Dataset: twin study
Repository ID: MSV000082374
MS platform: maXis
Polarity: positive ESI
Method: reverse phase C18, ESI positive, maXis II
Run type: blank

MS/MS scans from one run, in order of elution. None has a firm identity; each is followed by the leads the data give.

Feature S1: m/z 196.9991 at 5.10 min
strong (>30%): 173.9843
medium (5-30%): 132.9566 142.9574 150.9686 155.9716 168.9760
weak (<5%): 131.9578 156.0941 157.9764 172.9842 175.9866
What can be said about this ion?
Likely inorganic or metal-containing ion.

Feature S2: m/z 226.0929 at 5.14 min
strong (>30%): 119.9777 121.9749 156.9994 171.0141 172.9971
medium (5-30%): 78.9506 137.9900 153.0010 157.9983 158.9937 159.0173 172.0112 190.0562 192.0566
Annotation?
Formula: undetermined. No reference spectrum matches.

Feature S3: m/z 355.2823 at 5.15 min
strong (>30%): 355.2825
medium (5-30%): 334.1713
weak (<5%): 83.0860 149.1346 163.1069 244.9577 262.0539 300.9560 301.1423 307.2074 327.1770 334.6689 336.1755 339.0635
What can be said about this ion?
Formula: undetermined. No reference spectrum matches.
